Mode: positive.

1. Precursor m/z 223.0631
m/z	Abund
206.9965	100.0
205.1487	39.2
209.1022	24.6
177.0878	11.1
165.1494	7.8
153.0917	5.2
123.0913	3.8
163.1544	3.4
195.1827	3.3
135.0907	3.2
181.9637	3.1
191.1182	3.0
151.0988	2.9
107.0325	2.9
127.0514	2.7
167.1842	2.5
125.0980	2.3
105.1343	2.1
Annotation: Reads as siloxane background ion. This scan alone may not settle the call. tR 507 s.

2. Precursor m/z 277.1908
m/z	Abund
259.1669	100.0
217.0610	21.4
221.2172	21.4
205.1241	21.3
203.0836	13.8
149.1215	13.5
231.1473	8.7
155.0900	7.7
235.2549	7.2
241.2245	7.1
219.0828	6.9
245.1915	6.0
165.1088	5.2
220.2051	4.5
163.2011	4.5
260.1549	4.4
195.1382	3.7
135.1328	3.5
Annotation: Best ion formula, uncertain: C16H25N2O2+. This ion alone may not settle the call. Much of the strong signal is not assigned to this ion. tR 412 s.

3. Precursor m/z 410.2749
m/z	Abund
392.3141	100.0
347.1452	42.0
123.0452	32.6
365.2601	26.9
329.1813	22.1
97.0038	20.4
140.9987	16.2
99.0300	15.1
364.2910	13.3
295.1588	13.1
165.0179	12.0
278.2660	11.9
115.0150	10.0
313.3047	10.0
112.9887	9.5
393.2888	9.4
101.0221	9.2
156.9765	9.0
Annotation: Best ion formula, uncertain: C19H40NO8+. This scan alone may not settle the call. Much of the strong signal is not assigned to this ion. tR 178 s.

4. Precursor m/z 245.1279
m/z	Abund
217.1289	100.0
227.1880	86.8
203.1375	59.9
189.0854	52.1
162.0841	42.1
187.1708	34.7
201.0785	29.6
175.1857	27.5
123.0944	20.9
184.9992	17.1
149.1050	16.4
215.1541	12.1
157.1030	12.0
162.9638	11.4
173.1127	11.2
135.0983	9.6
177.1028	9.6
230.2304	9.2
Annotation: Best ion formula, uncertain: C14H17N2O2+. This scan alone may not settle the call. Much of the strong signal is not assigned to this ion. tR 503 s.

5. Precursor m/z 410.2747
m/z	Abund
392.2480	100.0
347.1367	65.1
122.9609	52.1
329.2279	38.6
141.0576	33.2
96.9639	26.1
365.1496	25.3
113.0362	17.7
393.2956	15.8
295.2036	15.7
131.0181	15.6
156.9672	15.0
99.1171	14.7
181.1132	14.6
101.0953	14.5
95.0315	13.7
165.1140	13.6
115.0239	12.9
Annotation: Small ions: 99.1171 C7H15+. No confident formula. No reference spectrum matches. tR 250 s.

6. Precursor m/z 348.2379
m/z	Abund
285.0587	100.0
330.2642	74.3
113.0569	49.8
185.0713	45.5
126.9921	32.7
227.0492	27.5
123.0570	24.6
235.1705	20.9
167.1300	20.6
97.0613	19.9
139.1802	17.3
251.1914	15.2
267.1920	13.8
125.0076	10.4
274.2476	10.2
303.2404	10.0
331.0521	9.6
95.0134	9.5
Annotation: Best ion formula, uncertain: C17H34NO6+. This scan alone may not settle the call. Much of the strong signal is not assigned to this ion. tR 270 s.

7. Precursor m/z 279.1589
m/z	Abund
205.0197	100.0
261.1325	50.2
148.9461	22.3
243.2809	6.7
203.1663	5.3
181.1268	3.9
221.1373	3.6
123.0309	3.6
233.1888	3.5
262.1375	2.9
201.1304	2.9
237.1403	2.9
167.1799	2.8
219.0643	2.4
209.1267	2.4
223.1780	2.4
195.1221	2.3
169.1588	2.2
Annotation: Composition C16H23O4+; not identified further. This scan alone may not settle the call. Much of the strong signal is not assigned to this ion. tR 429 s.

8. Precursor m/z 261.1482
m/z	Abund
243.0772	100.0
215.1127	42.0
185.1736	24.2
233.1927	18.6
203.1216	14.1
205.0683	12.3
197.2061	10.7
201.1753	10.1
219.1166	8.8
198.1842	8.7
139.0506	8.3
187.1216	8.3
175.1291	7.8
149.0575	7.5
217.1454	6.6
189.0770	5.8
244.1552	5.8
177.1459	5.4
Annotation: Composition C16H21O3+; not identified further. This scan alone may not settle the call. Much of the strong signal is not assigned to this ion. tR 570 s.

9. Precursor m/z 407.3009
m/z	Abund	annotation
390.2751	100.0	C22H36N3O3+
307.1841	19.2
306.1798	5.1
149.0600	3.6
323.1778	3.6
128.9535	3.6
259.7818	2.9
239.1190	2.5
352.3090	2.4
178.9241	2.2
171.9613	2.1
198.2559	2.1
331.1937	2.1
208.1005	2.0
Annotation: Best ion formula, uncertain: C22H39N4O3+. tR 571 s.

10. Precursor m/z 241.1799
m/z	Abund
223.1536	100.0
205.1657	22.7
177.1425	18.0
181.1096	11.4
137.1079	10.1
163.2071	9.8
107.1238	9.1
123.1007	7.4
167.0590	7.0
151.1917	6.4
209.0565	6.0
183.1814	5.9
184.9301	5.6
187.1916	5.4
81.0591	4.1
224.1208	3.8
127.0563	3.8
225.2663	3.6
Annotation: Composition C14H25O3+; not identified further. This scan alone may not settle the call. Much of the strong signal is not assigned to this ion. tR 568 s.

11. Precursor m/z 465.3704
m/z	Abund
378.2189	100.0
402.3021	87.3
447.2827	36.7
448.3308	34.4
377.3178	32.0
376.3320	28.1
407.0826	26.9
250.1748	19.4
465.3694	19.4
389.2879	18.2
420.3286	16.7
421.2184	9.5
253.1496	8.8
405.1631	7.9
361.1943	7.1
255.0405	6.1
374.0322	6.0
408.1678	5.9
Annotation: Best ion formula, uncertain: C30H50NaO2+. Much of the strong signal is not assigned to this ion. tR 436 s.

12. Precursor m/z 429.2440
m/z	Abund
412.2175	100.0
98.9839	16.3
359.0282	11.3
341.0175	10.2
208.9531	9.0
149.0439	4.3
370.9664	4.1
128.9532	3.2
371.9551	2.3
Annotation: Neutral losses: NH3 to 412.2175. Formula candidates: C17H37N2O10+ (27% of fragment height). If right, neutral C17H33NO10, [M+NH4]+. Under C17H37N2O10+: main product ions: 412.2175 C17H34NO10+, 149.0439 C5H9O5+. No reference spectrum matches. tR 578 s.

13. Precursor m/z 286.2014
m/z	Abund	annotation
269.1750	100.0	C15H25O4+
268.2211	25.6
244.1943	10.6
253.8524	8.8
226.2708	5.4
243.1140	4.8
215.0461	4.3
230.2746	3.4
242.1269	3.3
128.8493	3.3
225.0815	3.1
177.0360	2.7
245.2438	2.5
185.0880	2.4
192.2294	2.4
186.1002	2.2
Annotation: Best ion formula, uncertain: C15H28NO4+. tR 567 s.

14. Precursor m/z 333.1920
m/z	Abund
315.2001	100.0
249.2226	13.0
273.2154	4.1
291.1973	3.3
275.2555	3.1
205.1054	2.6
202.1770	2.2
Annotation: Composition C17H25N4O3+; not identified further. This scan alone may not settle the call. Much of the strong signal is not assigned to this ion. tR 387 s.

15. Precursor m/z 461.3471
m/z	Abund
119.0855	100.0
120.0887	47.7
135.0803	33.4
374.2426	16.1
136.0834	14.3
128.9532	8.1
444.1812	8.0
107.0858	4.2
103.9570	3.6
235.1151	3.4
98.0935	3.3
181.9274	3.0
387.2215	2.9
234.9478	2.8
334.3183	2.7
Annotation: Small ions: 135.0803 C9H11O+, 119.0855 C9H11+. No confident formula. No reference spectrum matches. tR 549 s.

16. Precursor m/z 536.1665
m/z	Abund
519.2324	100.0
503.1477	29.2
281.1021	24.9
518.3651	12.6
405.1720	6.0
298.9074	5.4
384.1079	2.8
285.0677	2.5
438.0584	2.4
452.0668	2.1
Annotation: Reads as siloxane background ion. This scan alone may not settle the call. tR 224 s.

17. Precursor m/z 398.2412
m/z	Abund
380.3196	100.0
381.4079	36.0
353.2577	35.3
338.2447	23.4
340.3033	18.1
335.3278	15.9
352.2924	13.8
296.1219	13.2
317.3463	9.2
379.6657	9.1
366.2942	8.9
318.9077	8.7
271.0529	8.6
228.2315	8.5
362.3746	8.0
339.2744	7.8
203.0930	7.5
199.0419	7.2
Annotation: Best ion formula, uncertain: C21H33N3NaO3+. This ion alone may not settle the call. tR 528 s.

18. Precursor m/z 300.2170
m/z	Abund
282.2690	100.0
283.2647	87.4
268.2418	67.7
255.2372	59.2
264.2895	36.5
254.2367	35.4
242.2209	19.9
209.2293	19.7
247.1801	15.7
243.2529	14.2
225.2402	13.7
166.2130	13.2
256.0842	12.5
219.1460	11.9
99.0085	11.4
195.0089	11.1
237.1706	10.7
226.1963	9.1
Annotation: Best ion formula, uncertain: C16H30NO4+. Much of the strong signal is not assigned to this ion. tR 280 s.

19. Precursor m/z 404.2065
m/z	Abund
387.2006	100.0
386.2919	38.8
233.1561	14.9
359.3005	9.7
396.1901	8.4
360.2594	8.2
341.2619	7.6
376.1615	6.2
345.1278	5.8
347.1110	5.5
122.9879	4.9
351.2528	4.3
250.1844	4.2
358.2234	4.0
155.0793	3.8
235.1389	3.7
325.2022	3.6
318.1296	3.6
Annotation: Best ion formula, uncertain: C22H30NO6+. tR 421 s.

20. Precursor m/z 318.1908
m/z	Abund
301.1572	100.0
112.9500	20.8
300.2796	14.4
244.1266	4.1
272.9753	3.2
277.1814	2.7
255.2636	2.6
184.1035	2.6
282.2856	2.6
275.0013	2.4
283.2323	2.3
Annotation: Best ion formula, uncertain: C15H28NO6+. This scan alone may not settle the call. Much of the strong signal is not assigned to this ion. tR 443 s.

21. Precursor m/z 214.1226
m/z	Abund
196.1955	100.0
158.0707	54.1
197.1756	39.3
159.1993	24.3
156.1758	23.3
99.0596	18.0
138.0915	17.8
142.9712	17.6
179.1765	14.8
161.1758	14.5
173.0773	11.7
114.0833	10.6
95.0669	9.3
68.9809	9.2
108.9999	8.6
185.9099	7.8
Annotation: Small ions: 158.0707 C9H8N3+. No confident formula. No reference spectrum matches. tR 564 s.

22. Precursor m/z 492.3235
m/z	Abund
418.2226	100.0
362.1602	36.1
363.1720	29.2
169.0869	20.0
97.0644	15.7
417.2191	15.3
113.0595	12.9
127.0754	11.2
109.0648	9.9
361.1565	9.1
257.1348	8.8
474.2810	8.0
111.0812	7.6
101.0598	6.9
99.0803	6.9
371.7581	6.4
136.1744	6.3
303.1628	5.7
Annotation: Small ions: 127.0754 C7H11O2+, 113.0595 C6H9O2+, 109.0648 C7H9O+, 101.0598 C5H9O2+, 99.0803 C6H11O+, 97.0644 C6H9O+. No confident formula. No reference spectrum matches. tR 183 s.

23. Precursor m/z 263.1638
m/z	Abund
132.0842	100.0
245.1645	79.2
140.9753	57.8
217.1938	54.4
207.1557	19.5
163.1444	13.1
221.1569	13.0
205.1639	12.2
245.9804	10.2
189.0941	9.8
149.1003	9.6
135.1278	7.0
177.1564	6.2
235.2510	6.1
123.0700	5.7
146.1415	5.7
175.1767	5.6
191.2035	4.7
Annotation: Composition C16H23O3+; not identified further. This scan alone may not settle the call. Much of the strong signal is not assigned to this ion. tR 561 s.

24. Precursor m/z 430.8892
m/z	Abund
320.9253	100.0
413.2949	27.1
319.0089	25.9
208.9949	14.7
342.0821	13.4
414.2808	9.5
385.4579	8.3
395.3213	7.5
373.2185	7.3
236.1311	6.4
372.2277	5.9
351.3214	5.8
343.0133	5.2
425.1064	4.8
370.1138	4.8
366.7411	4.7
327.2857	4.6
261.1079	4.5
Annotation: Reads as inorganic or metal-containing ion. This scan alone may not settle the call. tR 227 s.

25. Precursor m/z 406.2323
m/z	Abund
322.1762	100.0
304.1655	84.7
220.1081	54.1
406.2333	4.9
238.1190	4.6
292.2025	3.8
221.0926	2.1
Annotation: Formula candidates: C21H32N3O5+ (100% of fragment height). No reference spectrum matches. tR 182 s.

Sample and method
Source: Homo sapiens
Mass spectrometer: LTQ Orbitrap Velos
Material: primary lung fibroblasts
Method: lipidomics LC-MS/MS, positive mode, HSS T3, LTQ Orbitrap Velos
Time: 0 h
Treatment: icMERS-CoV infection
Study: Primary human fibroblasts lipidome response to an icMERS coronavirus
